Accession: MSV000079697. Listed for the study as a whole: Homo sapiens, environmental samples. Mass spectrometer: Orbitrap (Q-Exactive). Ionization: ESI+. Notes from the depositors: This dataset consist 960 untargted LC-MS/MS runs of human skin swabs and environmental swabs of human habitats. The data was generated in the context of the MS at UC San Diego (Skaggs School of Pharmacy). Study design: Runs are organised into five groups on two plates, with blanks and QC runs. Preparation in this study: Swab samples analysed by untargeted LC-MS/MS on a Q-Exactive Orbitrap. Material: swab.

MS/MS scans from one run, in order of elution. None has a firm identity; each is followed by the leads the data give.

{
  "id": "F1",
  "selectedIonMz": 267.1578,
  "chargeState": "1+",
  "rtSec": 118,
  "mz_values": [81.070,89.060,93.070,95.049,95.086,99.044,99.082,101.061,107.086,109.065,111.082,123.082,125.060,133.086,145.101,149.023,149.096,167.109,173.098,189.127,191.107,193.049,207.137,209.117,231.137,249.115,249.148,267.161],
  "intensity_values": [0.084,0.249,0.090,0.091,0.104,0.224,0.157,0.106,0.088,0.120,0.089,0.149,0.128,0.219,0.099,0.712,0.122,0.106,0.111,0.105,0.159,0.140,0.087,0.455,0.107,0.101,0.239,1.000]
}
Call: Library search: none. Formula candidates: C15H23O4+ 0.49. Losses from the precursor: H2O to 249.148, 2 H2O to 231.137, C2H4O2 to 207.137. By mass alone: 149.096 C10H13O+, 145.101 C11H13+, 133.086 C6H13O3+, 125.060 C7H9O2+, 109.065 C7H9O+, 107.086 C8H11+, 99.044 C5H7O2+, 95.086 C7H11+, 95.049 C6H7O+, 93.070 C7H9+, 89.060 C4H9O2+, 81.070 C6H9+. Commonly read as 133.086 (polyethylene glycol unit), 89.060 (polyethylene glycol unit), though other structures fit.

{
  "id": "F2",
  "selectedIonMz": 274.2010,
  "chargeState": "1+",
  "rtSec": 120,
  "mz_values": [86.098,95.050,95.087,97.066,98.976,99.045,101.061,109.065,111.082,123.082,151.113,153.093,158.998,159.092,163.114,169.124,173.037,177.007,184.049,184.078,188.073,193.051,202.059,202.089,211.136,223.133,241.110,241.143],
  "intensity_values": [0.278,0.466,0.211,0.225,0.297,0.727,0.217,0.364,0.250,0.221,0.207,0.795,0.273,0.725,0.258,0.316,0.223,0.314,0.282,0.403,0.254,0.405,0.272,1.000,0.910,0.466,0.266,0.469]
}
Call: Best ion formula, uncertain: C14H28NO4+. Much of the strong signal is not assigned to this ion.

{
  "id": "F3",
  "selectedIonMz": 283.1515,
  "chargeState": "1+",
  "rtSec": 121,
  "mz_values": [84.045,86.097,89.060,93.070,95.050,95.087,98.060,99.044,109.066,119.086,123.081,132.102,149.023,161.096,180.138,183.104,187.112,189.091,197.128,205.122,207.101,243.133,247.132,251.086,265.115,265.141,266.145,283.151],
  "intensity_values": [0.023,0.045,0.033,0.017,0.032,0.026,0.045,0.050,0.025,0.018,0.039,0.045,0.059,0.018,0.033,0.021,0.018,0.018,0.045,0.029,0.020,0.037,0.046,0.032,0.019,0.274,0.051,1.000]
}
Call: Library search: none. Formula: undetermined. Losses from the precursor: H2O to 265.141. By mass alone: 132.102 C6H14NO2+, 119.086 C9H11+, 99.044 C5H7O2+, 98.060 C5H8NO+, 93.070 C7H9+, 89.060 C4H9O2+, 86.097 C5H12N+, 84.045 C4H6NO+. Commonly read as 86.097 (leucine or isoleucine immonium), though other structures fit.

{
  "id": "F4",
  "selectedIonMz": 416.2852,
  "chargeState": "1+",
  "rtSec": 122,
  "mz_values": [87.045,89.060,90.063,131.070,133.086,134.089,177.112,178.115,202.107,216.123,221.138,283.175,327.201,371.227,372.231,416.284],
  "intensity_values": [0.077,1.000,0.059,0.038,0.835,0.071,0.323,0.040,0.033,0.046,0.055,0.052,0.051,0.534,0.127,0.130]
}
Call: C18H42NO9+; most likely C18H38O9 as [M+NH4]+. No structure assigned.
Structure candidates for C18H38O9 [M+NH4]+, most likely first: 3,6,9,12,15,18,21,24-octaoxahexacosan-1-ol, CCOCCOCCOCCOCCOCCOCCOCCOCCO: 41%; not listed: 59%
Fragment ions: 87.045 C4H7O2+; 89.060 C4H9O2+; 133.086 C6H13O3+; 177.112 C8H17O4+; 216.123 C10H18NO4+; 221.138 C10H21O5+; 283.175 C12H27O7+; 327.201 C14H31O8+ (loss of C4H11NO); 371.227 C16H35O9+ (loss of C2H7N); 416.284 C18H42NO9+ (precursor)

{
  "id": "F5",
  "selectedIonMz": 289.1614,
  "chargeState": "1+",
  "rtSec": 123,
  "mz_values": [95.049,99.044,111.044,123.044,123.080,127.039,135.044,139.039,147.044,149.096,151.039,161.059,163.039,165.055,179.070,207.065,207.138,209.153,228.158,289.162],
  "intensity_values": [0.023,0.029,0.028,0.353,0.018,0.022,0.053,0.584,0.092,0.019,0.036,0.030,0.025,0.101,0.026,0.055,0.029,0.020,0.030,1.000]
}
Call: Best ion formula, uncertain: C12H26NaO6+. Another ion of the same compound would help confirm this.

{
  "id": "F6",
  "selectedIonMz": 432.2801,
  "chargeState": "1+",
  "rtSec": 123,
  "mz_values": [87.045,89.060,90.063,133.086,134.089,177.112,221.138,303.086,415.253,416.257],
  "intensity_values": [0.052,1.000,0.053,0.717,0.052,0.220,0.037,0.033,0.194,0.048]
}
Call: [M+NH4]+ of C18H38O10, probably Nonaethylene glycol, OCCOCCOCCOCCOCCOCCOCCOCCOCCO. Likely class: Organooxygen compounds.
Structure candidates for C18H38O10 [M+NH4]+, most likely first: Nonaethylene glycol, OCCOCCOCCOCCOCCOCCOCCOCCOCCO: 88%; not listed: 12%
Fragment ions: 87.045 C4H7O2+; 89.060 C4H9O2+; 133.086 C6H13O3+; 177.112 C8H17O4+; 415.253 C18H39O10+ (loss of NH3)

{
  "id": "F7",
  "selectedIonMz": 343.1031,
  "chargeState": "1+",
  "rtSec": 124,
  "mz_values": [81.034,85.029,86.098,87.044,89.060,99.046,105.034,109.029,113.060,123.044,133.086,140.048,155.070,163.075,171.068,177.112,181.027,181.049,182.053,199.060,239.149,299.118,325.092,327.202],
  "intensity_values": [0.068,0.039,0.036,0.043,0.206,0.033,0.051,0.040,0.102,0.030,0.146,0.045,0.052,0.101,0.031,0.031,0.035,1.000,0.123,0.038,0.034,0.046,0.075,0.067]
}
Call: Tentatively COc1cc(C(=O)OCC2OC(O)C(O)C(O)C2O)cc(OC)c1O or a related isomer (C15H20O10, [M+H-H2O]+).
Structure candidates for C15H20O10 [M+H-H2O]+, most likely first: COc1cc(C(=O)OCC2OC(O)C(O)C(O)C2O)cc(OC)c1O: 38%; Benzoic acid + 1O, 2MeO, O-Hex, COc1cc(C(=O)OC2OC(CO)C(O)C(O)C2O)cc(OC)c1O: 9%; not listed: 53%
Fragment ions: 81.034 C5H5O+; 87.044 C4H7O2+; 89.060 C4H9O2+; 105.034 C7H5O+; 113.060 C6H9O2+; 133.086 C6H13O3+; 155.070 C8H11O3+; 163.075 C10H11O2+; 181.049 C9H9O4+; 325.092 C15H17O8+ (loss of H2O)

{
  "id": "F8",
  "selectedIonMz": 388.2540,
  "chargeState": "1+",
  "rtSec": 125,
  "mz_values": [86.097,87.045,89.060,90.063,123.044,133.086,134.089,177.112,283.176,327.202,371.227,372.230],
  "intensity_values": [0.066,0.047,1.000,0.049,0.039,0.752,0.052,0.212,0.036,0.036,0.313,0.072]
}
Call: [M+NH4]+ of C16H34O9, probably Octaethylene glycol, OCCOCCOCCOCCOCCOCCOCCOCCO.
Structure candidates for C16H34O9 [M+NH4]+, most likely first: Octaethylene glycol, OCCOCCOCCOCCOCCOCCOCCOCCO: 89%; not listed: 11%
Fragment ions: 87.045 C4H7O2+; 89.060 C4H9O2+; 133.086 C6H13O3+; 177.112 C8H17O4+; 371.227 C16H35O9+ (loss of NH3)

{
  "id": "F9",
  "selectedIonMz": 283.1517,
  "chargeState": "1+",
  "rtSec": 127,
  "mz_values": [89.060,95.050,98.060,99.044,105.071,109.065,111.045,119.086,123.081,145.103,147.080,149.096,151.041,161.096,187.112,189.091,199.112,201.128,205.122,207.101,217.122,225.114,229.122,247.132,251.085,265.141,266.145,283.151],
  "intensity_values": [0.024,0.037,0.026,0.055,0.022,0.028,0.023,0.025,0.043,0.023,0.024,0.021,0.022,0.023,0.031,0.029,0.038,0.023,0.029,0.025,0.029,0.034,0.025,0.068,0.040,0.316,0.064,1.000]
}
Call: Best ion formula, uncertain: C13H24NaO5+.
Fragment ions: 89.060 C4H9O2+; 95.050 C6H7O+; 99.044 C5H7O2+; 109.065 C7H9O+; 119.086 C9H11+; 123.081 C8H11O+; 147.080 C10H11O+; 149.096 C10H13O+; 161.096 C11H13O+; 187.112 C13H15O+ (loss of H9NaO4); 205.122 C13H17O2+ (loss of H7NaO3); 265.141 C13H22NaO4+ (loss of H2O); 283.151 C13H24NaO5+ (precursor)

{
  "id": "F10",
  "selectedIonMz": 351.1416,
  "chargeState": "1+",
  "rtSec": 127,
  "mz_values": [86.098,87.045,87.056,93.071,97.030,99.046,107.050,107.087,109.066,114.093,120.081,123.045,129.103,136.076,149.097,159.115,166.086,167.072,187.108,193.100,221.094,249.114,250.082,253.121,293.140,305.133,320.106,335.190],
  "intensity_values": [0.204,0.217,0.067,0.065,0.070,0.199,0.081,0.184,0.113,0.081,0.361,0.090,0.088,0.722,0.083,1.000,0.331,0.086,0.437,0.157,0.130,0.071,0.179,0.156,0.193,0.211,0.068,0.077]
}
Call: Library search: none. Formula: undetermined. By mass alone: 136.076 C8H10NO+, 120.081 C8H10N+, 109.066 C7H9O+. Commonly read as 136.076 (tyrosine immonium), 120.081 (phenylalanine immonium), though other structures fit.

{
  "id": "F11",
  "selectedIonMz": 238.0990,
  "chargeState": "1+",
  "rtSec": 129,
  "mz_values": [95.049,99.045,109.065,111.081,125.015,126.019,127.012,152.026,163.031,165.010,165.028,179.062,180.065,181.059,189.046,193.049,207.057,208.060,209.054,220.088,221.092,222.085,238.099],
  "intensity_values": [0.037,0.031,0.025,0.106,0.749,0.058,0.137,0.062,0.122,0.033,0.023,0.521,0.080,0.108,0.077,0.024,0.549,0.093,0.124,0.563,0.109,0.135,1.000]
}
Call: Likely Ketamine, CNC1(c2ccccc2Cl)CCCCC1=O or a close isomer (C13H16ClNO, [M+H]+). Likely class: Benzene and substituted derivatives.
Structure candidates for C13H16ClNO [M+H]+, most likely first: Ketamine, CNC1(c2ccccc2Cl)CCCCC1=O: 48%; 1-(2-chlorophenyl)-2-methyliminocyclohexan-1-ol, CN=C1CCCCC1(O)c1ccccc1Cl: 6%; 1-(2-Chloro-N-methylbenzimidoyl)cyclopentanol, CN=C(c1ccccc1Cl)C1(O)CCCC1: 4%; not listed: 42%
Fragment ions: 95.049 C6H7O+; 111.081 C7H11O+; 125.015 C7H6Cl+; 152.026 C8H7ClN+ (loss of C5H10O); 163.031 C10H8Cl+ (loss of C3H9NO); 165.010 C9H6ClO+ (loss of C4H11N); 179.062 C11H12Cl+ (loss of C2H5NO); 189.046 C12H10Cl+ (loss of CH7NO); 207.057 C12H12ClO+ (loss of CH5N); 220.088 C13H15ClN+ (loss of H2O); 238.099 C13H17ClNO+ (precursor)

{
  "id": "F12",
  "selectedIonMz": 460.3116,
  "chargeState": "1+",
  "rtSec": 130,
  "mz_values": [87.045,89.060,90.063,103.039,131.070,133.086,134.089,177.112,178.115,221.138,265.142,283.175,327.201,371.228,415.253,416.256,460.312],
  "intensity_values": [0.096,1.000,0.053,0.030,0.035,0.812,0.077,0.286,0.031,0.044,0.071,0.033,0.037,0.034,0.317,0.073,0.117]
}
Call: [M+NH4]+ of C20H42O10; best candidate, uncertain: PEG-10EO, CCOCCOCCOCCOCCOCCOCCOCCOCCOCCO.
Structure candidates for C20H42O10 [M+NH4]+, most likely first: PEG-10EO, CCOCCOCCOCCOCCOCCOCCOCCOCCOCCO: 55%; not listed: 45%
Fragment ions: 87.045 C4H7O2+; 89.060 C4H9O2+; 133.086 C6H13O3+; 177.112 C8H17O4+; 221.138 C10H21O5+; 415.253 C18H39O10+ (loss of C2H7N); 460.312 C20H46NO10+ (precursor)

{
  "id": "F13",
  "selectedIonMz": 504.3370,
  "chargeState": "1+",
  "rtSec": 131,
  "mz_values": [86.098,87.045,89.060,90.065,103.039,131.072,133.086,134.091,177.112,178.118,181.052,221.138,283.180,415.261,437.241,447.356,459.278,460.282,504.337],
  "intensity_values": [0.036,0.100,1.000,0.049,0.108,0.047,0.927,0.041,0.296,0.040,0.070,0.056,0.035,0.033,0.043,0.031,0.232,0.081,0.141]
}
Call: [M+NH4]+ of C22H46O11; best candidate, uncertain: CCOCCOCCOCCOCCOCCOCCOCCOCCOCCOCCO.
Structure candidates for C22H46O11 [M+NH4]+, most likely first: CCOCCOCCOCCOCCOCCOCCOCCOCCOCCOCCO: 63%; OCCOCCOCCOCCOCCCCOCCOCCOCCOCCOCCO: 3%; not listed: 34%
Fragment ions: 87.045 C4H7O2+; 89.060 C4H9O2+; 103.039 C4H7O3+; 133.086 C6H13O3+; 177.112 C8H17O4+; 221.138 C10H21O5+; 459.278 C20H43O11+ (loss of C2H7N); 504.337 C22H50NO11+ (precursor)

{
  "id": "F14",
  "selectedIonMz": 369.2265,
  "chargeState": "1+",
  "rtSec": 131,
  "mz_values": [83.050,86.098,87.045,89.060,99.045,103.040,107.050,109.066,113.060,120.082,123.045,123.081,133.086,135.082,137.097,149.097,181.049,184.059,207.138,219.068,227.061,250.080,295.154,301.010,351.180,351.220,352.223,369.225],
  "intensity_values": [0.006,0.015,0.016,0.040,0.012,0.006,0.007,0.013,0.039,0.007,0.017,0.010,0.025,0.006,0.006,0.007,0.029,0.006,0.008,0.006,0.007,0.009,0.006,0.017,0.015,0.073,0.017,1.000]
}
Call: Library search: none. Formula: undetermined. By mass alone: 133.086 C6H13O3+, 120.082 C8H10N+, 113.060 C6H9O2+, 89.060 C4H9O2+. Commonly read as 133.086 (polyethylene glycol unit), 89.060 (polyethylene glycol unit), though other structures fit.

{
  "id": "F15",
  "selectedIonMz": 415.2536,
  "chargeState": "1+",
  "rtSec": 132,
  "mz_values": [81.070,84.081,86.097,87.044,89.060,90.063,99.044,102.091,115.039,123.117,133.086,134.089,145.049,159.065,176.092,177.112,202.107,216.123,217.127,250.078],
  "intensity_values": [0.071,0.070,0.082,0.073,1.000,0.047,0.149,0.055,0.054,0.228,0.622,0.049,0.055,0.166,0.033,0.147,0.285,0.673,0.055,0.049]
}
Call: [M+H]+ of C18H38O10, probably Nonaethylene glycol, OCCOCCOCCOCCOCCOCCOCCOCCOCCO.
Structure candidates for C18H38O10 [M+H]+, most likely first: Nonaethylene glycol, OCCOCCOCCOCCOCCOCCOCCOCCOCCO: 86%; not listed: 14%
Fragment ions: 81.070 C6H9+; 87.044 C4H7O2+; 89.060 C4H9O2+; 99.044 C5H7O2+; 115.039 C5H7O3+; 123.117 C9H15+; 133.086 C6H13O3+; 145.049 C6H9O4+; 159.065 C7H11O4+; 177.112 C8H17O4+
